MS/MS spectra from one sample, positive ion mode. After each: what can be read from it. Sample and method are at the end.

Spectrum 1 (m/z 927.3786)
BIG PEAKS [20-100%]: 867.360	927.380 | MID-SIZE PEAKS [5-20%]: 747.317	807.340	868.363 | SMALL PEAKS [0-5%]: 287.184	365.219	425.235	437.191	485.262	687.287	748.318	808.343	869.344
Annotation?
Losses from the precursor: C2H4O2 to 867.360, C6H12O6 to 747.317. Retention 353 s.

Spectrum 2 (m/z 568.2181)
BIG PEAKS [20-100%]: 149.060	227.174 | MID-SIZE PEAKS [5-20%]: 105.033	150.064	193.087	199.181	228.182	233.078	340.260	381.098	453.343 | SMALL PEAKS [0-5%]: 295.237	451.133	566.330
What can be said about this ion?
C30H34NO10+; most likely C30H30O10 as [M+NH4]+. No structure assigned. Likely class: Benzene and substituted derivatives. This scan alone may not settle the call. Estimated probability 0.90. Retention 401 s.
Structure candidates for C30H30O10 [M+NH4]+, most likely first: O=C(OCCOCCOC(=O)c1ccccc1C(=O)OCCOCCOC(=O)c1ccccc1)c1ccccc1 (in silico): 0.12; O=C(OCCOCCOC(=O)c1ccc(C(=O)OCCOCCOC(=O)c2ccccc2)cc1)c1ccccc1 (in silico): 0.05; other: 0.83

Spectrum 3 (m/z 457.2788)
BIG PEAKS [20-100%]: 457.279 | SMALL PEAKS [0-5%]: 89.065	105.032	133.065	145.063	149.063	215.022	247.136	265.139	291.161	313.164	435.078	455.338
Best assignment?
[M+Na]+ of C22H42O8; a weak lead is Bis[2-(2-butoxyethoxy)ethyl] hexandioate, CCCCOCCOCCOC(=O)CCCCC(=O)OCCOCCOCCCC or something close to it. This scan alone may not settle the call. Estimated probability 0.61. Retention 397 s.
Structure candidates for C22H42O8 [M+Na]+, most likely first: Bis[2-(2-butoxyethoxy)ethyl] hexandioate, CCCCOCCOCCOC(=O)CCCCC(=O)OCCOCCOCCCC: 0.24; bis[2-(2-butoxyethoxy)ethyl] 2,3-dimethylbutanedioate, CCCCOCCOCCOC(=O)C(C)C(C)C(=O)OCCOCCOCCCC: 0.06; bis[2-(2-butoxyethoxy)ethyl] 3-methylpentanedioate, CCCCOCCOCCOC(=O)CC(C)CC(=O)OCCOCCOCCCC: 0.05; other: 0.65

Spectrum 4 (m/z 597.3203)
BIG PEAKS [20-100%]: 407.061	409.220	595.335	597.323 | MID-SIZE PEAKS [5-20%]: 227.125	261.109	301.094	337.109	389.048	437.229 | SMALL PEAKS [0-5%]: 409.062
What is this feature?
Ion formula C29H50NaO11+; adduct and structure open. This scan alone may not settle the call. Retention 344 s.

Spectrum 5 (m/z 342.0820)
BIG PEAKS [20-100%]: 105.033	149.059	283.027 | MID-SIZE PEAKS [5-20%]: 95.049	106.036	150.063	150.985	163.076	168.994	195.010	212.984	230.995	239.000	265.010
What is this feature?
Probably not a sample metabolite as such: calcium adduct ion, CaC17H19N2OCl+. Estimated probability 0.55. Retention 361 s.

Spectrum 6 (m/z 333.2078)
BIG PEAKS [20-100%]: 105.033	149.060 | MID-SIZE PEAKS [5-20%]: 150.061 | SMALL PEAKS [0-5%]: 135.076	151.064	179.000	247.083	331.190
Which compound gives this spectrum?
Tentative composition C18H30NaO4+. Another ion of the same compound would help confirm this. Estimated probability 0.85. Retention 355 s.

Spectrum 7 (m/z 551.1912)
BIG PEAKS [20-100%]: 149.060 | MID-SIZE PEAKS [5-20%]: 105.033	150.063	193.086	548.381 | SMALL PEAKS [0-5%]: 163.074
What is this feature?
C30H31O10+; most likely C30H30O10 as [M+H]+. No structure assigned. Estimated probability 0.84. Retention 401 s.
Structure candidates for C30H30O10 [M+H]+, most likely first: O=C(OCCOCCOC(=O)c1ccccc1C(=O)OCCOCCOC(=O)c1ccccc1)c1ccccc1 (in silico): 0.19; other: 0.81

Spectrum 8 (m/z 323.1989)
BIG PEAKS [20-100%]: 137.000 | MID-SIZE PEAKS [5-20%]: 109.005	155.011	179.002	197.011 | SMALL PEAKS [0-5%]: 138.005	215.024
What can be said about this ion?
[M+H]+ of C15H31O5P, probably butyl 3-dibutoxyphosphorylpropanoate, CCCCOC(=O)CCP(=O)(OCCCC)OCCCC. Likely class: Organic phosphonic acids and derivatives. Estimated probability 0.70. Retention 387 s.
Structure candidates for C15H31O5P [M+H]+, most likely first: butyl 3-dibutoxyphosphorylpropanoate, CCCCOC(=O)CCP(=O)(OCCCC)OCCCC: 0.70; other: 0.30

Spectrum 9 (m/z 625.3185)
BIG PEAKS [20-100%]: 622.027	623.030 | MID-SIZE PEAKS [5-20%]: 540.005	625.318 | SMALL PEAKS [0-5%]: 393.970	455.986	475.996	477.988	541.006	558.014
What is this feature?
Tentative composition C30H50NaO12+. This scan alone may not settle the call. Much of the strong signal is not assigned to this ion. Retention 350 s.

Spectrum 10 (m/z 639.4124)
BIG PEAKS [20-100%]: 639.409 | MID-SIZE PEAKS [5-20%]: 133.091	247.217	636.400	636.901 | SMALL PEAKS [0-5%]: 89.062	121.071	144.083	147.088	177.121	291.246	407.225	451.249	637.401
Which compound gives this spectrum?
Tentative composition C33H60NaO10+. This scan alone may not settle the call. Retention 420 s.

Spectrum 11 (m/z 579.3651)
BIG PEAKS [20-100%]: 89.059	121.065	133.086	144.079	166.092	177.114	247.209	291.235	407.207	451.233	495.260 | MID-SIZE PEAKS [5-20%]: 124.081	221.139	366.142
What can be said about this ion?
Low-mass fragments fit 89.059 C4H9O2+. Often a marker: 89.059 (polyethylene glycol unit); isomers are possible. Retention 413 s.

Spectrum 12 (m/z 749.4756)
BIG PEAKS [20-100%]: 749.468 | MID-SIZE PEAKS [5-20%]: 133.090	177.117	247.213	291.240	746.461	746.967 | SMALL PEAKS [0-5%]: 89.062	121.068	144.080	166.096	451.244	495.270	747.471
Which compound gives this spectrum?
Low-mass fragments fit 89.062 C4H9O2+. Often a marker: 89.062 (polyethylene glycol unit); isomers are possible. Retention 414 s.

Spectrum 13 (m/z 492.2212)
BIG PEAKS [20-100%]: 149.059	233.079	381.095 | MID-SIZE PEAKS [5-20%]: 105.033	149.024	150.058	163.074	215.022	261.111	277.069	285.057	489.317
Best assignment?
C25H34NO9+; most likely C25H30O9 as [M+NH4]+. No structure assigned. Likely class: Benzene and substituted derivatives. Another ion of the same compound would help confirm this. Estimated probability 0.86. Retention 340 s.

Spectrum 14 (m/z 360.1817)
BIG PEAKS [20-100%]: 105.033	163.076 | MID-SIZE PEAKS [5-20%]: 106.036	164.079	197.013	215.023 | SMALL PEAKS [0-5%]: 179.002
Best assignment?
[M+NH4]+ of C20H22O5; best candidate, uncertain: Di(propylene glycol) dibenzoate, CC(COCC(C)OC(=O)c1ccccc1)OC(=O)c1ccccc1. Likely class: Benzene and substituted derivatives. Estimated probability 0.62. Retention 404 s.
Structure candidates for C20H22O5 [M+NH4]+, most likely first: Di(propylene glycol) dibenzoate, CC(COCC(C)OC(=O)c1ccccc1)OC(=O)c1ccccc1: 0.62; 2-(2-benzoyloxypropoxy)propyl benzoate, CC(COC(=O)c1ccccc1)OCC(C)OC(=O)c1ccccc1: 0.14; 2-(1-benzoyloxypropan-2-yloxy)propyl benzoate, CC(COC(=O)c1ccccc1)OC(C)COC(=O)c1ccccc1: 0.06; 3-(3-benzoyloxypropoxy)propyl benzoate, O=C(OCCCOCCCOC(=O)c1ccccc1)c1ccccc1: 0.04; other: 0.14

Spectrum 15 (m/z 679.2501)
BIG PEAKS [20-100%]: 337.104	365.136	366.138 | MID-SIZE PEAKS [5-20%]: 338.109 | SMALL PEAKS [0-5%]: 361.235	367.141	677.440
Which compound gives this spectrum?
C38H40NaO10+; most likely C19H20O5 as [2M+Na]+. No structure assigned. Another ion of the same compound would help confirm this. Estimated probability 0.74. Retention 372 s.

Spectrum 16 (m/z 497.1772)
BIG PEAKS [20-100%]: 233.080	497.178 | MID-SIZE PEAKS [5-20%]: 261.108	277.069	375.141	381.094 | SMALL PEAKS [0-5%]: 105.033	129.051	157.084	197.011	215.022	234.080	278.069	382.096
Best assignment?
C25H30NaO9+; most likely C25H30O9 as [M+Na]+. No structure assigned. Likely class: Benzene and substituted derivatives. Estimated probability 0.88. Retention 341 s.

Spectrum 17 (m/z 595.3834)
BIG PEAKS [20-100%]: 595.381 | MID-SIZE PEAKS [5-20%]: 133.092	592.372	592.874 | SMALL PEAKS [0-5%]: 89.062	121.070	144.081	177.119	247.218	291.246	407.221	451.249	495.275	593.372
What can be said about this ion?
Tentative composition C31H56NaO9+. This scan alone may not settle the call. Retention 420 s.

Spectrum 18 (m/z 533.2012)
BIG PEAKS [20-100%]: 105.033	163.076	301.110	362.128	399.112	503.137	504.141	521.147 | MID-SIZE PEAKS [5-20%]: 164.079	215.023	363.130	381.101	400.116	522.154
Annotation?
Tentative composition C26H26FN8O4+. This spectrum alone may not be enough to confirm it. Estimated probability 0.59. Retention 405 s.
Structure candidates for C26H25FN8O4 [M+H]+, most likely first: C#CCN(Cc1cc2c(=O)[nH]c(C)nc2cc1C)c1ccc(C(=O)NC(CCc2nn[nH]n2)C(=O)O)c(F)c1: 0.43; other: 0.57

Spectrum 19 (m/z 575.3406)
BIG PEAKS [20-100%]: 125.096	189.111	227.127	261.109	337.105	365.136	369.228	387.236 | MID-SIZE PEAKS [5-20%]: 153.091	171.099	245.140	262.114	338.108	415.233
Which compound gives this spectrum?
Tentative composition C29H51O11+. Much of the strong signal is not assigned to this ion. Retention 343 s.

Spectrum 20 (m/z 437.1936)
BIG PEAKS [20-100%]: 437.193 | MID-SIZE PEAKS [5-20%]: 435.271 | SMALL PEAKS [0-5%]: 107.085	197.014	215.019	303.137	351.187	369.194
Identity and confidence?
Tentative composition C24H30NaO6+. This scan alone may not settle the call. Retention 348 s.

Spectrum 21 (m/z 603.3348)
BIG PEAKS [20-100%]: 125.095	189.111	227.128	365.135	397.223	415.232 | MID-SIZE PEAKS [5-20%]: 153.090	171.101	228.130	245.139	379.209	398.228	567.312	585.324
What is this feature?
Losses from the precursor: H2O to 585.324, 2 H2O to 567.312. Tentative composition C30H51O12+. Another ion of the same compound would help confirm this. Estimated probability 0.88. Retention 348 s.

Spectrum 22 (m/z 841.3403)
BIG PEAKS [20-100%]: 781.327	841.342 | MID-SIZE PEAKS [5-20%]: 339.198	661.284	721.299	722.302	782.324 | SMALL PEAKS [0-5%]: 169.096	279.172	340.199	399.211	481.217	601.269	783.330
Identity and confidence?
Losses from the precursor: C2H4O2 to 781.327, C6H12O6 to 661.284. Retention 342 s.

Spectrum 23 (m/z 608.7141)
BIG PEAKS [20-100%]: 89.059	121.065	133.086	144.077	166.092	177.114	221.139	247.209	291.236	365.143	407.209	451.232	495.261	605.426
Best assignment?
Low-mass fragments fit 89.059 C4H9O2+. Often a marker: 89.059 (polyethylene glycol unit); isomers are possible. Retention 412 s.

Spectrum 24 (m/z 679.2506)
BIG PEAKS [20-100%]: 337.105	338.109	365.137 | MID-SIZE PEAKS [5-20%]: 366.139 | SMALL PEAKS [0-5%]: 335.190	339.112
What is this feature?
Tentative composition C38H40NaO10+. Another ion of the same compound would help confirm this. Estimated probability 0.65. Retention 394 s.

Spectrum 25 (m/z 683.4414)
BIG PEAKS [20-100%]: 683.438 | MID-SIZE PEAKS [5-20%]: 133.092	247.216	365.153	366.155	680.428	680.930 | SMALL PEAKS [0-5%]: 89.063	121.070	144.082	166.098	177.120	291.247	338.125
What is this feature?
Tentative composition C35H64NaO11+. This scan alone may not settle the call. Retention 419 s.

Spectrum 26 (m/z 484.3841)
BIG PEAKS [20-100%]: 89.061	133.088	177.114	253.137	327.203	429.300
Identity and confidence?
Tentative composition C24H54NO8+. Estimated probability 0.56. Retention 383 s.

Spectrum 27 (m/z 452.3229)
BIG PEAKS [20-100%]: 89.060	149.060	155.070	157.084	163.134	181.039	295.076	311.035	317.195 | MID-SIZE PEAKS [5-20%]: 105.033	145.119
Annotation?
[M+NH4]+ of C22H42O8; best candidate, uncertain: Bis[2-(2-butoxyethoxy)ethyl] hexandioate, CCCCOCCOCCOC(=O)CCCCC(=O)OCCOCCOCCCC. Estimated probability 0.63. Retention 400 s.
Structure candidates for C22H42O8 [M+NH4]+, most likely first: Bis[2-(2-butoxyethoxy)ethyl] hexandioate, CCCCOCCOCCOC(=O)CCCCC(=O)OCCOCCOCCCC: 0.63; bis[2-[2-(2-methylpropoxy)ethoxy]ethyl] hexanedioate, CC(C)COCCOCCOC(=O)CCCCC(=O)OCCOCCOCC(C)C: 0.05; other: 0.32

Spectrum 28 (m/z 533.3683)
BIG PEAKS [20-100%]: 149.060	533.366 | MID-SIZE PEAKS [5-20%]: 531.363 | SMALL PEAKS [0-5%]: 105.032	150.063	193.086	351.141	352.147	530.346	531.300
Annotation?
[M+Na]+ of C26H54O9; a weak lead is CCCCCCCCCCOCCOCCOCCOCCOCCOCCOCCOCCO or something close to it. Another ion of the same compound would help confirm this. Estimated probability 0.51. Retention 384 s.

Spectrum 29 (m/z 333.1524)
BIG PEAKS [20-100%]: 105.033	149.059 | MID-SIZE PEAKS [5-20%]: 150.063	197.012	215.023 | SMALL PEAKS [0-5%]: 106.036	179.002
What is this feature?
[M+NH4]+ of C18H18O5; best candidate, uncertain: Diethylene glycol dibenzoate, O=C(OCCOCCOC(=O)c1ccccc1)c1ccccc1. The selected precursor is its M+1 isotope peak. Estimated probability 0.66. Retention 360 s.

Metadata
Source: Homo sapiens
MS platform: maXis
Preparation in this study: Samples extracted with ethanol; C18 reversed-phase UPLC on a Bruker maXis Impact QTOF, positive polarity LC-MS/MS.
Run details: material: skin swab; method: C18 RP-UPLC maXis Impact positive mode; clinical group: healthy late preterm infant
